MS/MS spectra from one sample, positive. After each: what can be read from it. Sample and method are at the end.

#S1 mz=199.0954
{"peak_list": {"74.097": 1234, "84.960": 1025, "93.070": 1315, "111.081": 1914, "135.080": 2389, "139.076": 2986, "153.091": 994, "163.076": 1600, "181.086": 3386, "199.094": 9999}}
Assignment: Losses from the precursor: H2O to 181.086, CH2O2 to 153.091, CH2O2 + H2O to 135.080. Small ions: 135.080 C9H11O+, 111.081 C7H11O+, 93.070 C7H9+. Formula: undetermined. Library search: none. Observed at 0.5 min.

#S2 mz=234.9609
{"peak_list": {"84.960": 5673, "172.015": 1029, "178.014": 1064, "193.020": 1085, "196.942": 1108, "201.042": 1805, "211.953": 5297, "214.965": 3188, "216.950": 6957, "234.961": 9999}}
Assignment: Reads as inorganic or metal-containing ion. A better scan would help confirm this. Observed at 0.2 min.

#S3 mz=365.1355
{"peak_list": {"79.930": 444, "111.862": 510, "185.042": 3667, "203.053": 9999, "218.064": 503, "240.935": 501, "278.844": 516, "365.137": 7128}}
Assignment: Best ion formula, uncertain: C17H22N3O4S+. The selected precursor is its M+1 isotope peak. Observed at 0.5 min.

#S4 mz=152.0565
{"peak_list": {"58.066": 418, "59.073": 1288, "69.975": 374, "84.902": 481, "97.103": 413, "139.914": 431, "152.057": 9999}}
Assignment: The ion is C5H6N5O+. A better scan would help confirm this. Observed at 0.2 min.

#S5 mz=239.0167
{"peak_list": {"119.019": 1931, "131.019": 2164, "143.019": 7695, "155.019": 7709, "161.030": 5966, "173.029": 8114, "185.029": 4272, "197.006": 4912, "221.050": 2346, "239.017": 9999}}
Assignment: Losses from the precursor: C2H2O to 197.006. Formula: undetermined. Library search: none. Observed at 0.3 min.

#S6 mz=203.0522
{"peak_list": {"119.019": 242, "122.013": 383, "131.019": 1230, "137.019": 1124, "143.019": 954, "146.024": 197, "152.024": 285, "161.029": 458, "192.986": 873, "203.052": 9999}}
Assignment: Best ion formula, uncertain: C6H12NaO6+. A better scan would help confirm this. Observed at 0.3 min.

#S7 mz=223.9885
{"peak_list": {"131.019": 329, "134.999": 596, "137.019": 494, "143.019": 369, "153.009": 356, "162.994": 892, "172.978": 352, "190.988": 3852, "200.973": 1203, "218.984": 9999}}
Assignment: Reads as metal adduct ion. Observed at 0.3 min.

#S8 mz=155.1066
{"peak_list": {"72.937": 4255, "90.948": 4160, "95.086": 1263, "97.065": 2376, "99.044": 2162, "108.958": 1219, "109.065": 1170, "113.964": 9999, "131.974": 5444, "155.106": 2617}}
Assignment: C9H15O2+; most likely C9H14O2 as [M+H]+. No structure assigned. Much of the strong signal is not assigned to this ion. Observed at 0.6 min.

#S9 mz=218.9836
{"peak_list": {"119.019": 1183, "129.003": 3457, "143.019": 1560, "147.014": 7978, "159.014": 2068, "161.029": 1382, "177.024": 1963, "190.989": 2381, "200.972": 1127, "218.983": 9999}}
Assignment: Best ion formula, uncertain: C7H4N2NaO3S+. The call may need more than this one scan. Much of the strong signal is not assigned to this ion. Observed at 0.3 min.

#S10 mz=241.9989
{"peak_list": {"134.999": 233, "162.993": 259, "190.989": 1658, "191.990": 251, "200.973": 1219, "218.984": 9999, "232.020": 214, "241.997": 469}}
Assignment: Reads as inorganic or metal-containing ion. Observed at 0.3 min.

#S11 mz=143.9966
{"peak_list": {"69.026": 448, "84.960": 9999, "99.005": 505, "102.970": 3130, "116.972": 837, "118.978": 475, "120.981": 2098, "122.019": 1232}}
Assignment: Reads as inorganic or metal-containing ion. Observed at 0.2 min.

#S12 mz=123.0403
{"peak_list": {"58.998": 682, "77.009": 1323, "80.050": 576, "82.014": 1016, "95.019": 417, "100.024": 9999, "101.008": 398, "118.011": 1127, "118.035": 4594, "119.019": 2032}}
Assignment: Likely magnesium adduct ion: MgC4H7N2O+. Observed at 0.3 min.

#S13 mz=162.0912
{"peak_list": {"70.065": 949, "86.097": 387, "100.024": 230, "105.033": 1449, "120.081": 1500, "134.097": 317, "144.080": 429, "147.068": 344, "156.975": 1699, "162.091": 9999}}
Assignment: C10H12NO+; most likely C10H11NO as [M+H]+. No structure assigned. Observed at 0.4 min.
Peak assignments: 70.065 = C4H8N+ (loss of C6H4O); 105.033 = C7H5O+ (loss of C3H7N); 120.081 = C8H10N+ (loss of C2H2O); 134.097 = C9H12N+ (loss of CO); 144.080 = C10H10N+ (loss of H2O); 147.068 = C9H9NO+•; 162.091 = precursor

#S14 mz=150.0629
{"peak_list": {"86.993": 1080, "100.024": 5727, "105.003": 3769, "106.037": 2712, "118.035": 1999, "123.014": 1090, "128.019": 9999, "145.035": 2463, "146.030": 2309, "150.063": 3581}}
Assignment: Formula: undetermined. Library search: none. Observed at 0.2 min.

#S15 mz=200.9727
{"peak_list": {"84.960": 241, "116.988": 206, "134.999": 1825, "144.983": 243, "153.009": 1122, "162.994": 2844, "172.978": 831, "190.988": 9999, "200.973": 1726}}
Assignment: Likely calcium adduct ion: CaC8H3NO3+. Observed at 0.3 min.

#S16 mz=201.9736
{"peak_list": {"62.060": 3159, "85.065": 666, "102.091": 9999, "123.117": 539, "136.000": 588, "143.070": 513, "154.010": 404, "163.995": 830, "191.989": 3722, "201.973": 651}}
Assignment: Formula: undetermined. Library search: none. Observed at 0.3 min.

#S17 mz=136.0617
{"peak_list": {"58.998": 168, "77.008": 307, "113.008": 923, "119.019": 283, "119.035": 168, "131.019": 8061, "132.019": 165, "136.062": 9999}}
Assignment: The ion is C5H6N5+. Observed at 0.3 min.

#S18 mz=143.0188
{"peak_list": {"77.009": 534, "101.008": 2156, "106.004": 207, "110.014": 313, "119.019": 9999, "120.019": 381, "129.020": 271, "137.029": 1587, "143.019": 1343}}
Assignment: Likely magnesium adduct ion: MgC4H7O4+. Observed at 0.3 min.

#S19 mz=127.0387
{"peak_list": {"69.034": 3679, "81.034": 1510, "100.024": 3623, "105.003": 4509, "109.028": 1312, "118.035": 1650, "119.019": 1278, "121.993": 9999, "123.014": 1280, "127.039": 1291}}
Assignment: The ion is C6H7O3+. Much of the strong signal is not assigned to this ion. Observed at 0.3 min.

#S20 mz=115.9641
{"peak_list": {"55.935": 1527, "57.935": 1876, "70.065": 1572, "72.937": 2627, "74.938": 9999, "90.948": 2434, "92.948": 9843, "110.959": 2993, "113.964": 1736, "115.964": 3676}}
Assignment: Reads as inorganic or metal-containing ion. Observed at 0.2 min.

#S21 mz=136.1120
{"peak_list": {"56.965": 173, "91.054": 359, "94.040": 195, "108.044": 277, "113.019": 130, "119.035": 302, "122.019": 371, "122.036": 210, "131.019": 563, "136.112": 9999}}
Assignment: The ion is C9H14N+. Observed at 0.4 min.

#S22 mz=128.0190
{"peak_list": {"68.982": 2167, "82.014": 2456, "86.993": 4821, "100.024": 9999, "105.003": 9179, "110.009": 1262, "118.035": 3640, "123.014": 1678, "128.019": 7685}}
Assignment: Likely magnesium adduct ion: MgC3H6NO3+. Observed at 0.2 min.

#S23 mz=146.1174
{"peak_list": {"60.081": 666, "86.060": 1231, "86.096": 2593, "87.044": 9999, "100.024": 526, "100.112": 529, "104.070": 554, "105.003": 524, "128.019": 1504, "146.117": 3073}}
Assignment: The ion is C7H16NO2+. A better scan would help confirm this. Observed at 0.4 min.
Peak assignments: 60.081 = C3H10N+ (loss of C4H6O2); 86.060 = C4H8NO+ (loss of C3H8O); 86.096 = C5H12N+ (loss of C2H4O2); 87.044 = C4H7O2+ (loss of C3H9N); 100.112 = C6H14N+ (loss of CH2O2); 104.070 = C4H10NO2+ (loss of C3H6); 146.117 = precursor
Structure candidates for C7H16NO2 [M]+, most likely first: 0.32 Acetylcholine, CC(=O)OCC[N+](C)(C)C; 0.03 1-acetyloxyethyl(trimethyl)azanium, CC(=O)OC(C)[N+](C)(C)C; 0.03 2-formyloxypropyl(trimethyl)azanium, CC(C[N+](C)(C)C)OC=O; 0.03 Deoxycarnitine, C[N+](C)(C)CCCC(=O)O; 0.59 other

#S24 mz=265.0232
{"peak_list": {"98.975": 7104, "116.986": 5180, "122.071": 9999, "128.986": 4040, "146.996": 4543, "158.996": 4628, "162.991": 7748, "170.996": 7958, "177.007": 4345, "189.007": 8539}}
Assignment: Likely calcium adduct ion: CaC7H13O8+. Observed at 0.4 min.

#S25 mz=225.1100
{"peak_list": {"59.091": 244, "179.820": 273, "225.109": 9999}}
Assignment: The ion is C10H18NaO4+. This ion alone may not settle the call. Observed at 0.5 min.

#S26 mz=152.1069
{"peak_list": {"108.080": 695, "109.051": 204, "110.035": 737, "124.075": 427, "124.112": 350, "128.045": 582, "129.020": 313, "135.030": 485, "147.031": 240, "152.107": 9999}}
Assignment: Best ion formula, uncertain: C9H14NO+. Observed at 0.4 min.

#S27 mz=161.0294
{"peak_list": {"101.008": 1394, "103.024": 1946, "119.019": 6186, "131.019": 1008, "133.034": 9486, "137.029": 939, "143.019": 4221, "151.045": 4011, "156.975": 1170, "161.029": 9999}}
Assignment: Likely magnesium adduct ion: MgC4H9O5+. A better scan would help confirm this. Observed at 0.3 min.

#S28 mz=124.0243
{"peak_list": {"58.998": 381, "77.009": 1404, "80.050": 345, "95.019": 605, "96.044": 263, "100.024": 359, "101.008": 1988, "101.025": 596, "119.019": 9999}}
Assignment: Likely magnesium adduct ion: MgC4H6NO2+. Observed at 0.3 min.

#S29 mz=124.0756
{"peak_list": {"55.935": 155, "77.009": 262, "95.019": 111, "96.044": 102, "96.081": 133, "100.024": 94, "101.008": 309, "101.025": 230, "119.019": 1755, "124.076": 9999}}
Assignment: The ion is C7H10NO+. Observed at 0.4 min.

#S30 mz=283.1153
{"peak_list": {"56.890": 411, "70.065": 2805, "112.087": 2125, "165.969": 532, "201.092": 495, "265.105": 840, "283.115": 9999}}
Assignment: Losses from the precursor: H2O to 265.105. Small ions: 112.087 C5H10N3+, 70.065 C4H8N+. Often a marker: 70.065 (proline immonium); isomers are possible. Formula: undetermined. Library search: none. Observed at 0.6 min.

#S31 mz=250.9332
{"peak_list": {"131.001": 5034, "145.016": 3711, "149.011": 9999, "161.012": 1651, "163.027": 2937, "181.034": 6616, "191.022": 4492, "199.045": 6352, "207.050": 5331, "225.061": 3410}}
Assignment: Reads as inorganic or metal-containing ion. A better scan would help confirm this. Observed at 0.2 min.

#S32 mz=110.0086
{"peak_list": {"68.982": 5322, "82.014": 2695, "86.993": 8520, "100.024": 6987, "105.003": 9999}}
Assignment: Likely magnesium adduct ion: MgC3H4NO2+. Observed at 0.3 min.

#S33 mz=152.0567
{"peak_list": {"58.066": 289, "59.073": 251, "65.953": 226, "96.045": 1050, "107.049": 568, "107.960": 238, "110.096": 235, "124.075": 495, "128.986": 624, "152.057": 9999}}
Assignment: Best ion formula, uncertain: C5H6N5O+. Observed at 0.5 min.

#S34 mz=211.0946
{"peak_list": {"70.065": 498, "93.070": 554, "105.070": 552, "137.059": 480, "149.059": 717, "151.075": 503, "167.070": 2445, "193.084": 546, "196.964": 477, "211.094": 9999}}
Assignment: Losses from the precursor: H2O to 193.084. Small ions: 167.070 C9H11O3+, 93.070 C7H9+, 70.065 C4H8N+. Often a marker: 70.065 (proline immonium); isomers are possible. Formula: undetermined. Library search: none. Observed at 0.6 min.

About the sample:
Source given for the study: environmental samples
Mass spectrometer: Q Exactive
Study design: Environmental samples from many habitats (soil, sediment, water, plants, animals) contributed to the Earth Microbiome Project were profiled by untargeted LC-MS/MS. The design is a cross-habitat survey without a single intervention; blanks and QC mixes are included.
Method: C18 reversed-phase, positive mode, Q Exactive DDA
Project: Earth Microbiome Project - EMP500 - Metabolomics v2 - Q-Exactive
